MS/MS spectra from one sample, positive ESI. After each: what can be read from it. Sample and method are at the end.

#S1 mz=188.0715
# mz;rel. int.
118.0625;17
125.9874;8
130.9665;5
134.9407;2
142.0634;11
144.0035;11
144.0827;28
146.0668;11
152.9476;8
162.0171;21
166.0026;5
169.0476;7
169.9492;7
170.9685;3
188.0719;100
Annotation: Ion formula probably C11H10NO2+. This scan alone may not settle the call. Elutes at 1.1 min.

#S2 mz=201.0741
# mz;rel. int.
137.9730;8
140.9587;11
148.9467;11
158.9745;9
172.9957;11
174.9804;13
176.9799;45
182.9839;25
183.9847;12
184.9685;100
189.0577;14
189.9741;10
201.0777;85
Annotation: Likely inorganic or metal-containing ion. Confidence 0.80. Elutes at 1.2 min.

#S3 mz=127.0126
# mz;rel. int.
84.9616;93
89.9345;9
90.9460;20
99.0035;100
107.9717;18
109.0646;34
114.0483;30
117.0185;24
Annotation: Likely inorganic or metal-containing ion. This scan alone may not settle the call. Confidence 0.65. Elutes at 1.1 min.

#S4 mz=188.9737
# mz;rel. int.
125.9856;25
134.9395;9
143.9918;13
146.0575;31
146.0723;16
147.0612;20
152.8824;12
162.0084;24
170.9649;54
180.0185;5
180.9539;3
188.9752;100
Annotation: Likely inorganic or metal-containing ion. This scan alone may not settle the call. Confidence 0.77. Elutes at 1.0 min.

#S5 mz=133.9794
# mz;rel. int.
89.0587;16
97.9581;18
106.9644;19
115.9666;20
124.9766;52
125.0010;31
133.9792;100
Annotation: Likely inorganic or metal-containing ion. Confidence 0.80. Elutes at 1.0 min.

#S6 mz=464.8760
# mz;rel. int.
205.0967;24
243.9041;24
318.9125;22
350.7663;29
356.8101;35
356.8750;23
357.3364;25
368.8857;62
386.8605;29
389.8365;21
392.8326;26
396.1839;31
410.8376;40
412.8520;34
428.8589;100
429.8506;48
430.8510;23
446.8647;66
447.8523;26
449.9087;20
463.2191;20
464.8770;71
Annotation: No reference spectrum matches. Formula: undetermined. Losses from the precursor: NH3 to 447.8523, H2O to 446.8647. Elutes at 1.1 min.

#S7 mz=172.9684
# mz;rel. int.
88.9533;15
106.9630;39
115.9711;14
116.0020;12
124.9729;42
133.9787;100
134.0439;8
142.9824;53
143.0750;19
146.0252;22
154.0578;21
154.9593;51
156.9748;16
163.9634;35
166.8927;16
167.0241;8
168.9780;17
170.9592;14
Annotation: Likely inorganic or metal-containing ion. This scan alone may not settle the call. Confidence 0.78. Elutes at 1.1 min.

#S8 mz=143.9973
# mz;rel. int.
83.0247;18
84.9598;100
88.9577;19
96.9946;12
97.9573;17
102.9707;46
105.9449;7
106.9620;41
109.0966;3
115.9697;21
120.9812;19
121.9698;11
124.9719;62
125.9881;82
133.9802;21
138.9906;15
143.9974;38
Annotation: Likely inorganic or metal-containing ion. Confidence 0.80. Elutes at 1.2 min.

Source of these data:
Organism: Homo sapiens
Acquired on: maXis
Study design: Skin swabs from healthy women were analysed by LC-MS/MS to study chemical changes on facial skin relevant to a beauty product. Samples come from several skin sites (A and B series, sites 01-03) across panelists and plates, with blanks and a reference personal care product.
Extract: ethanol-water 1:1
Material: facial skin swab
Clinical group: healthy
Method: C18 reverse phase, ESI positive, maXis
Title: Shiseido skin samples
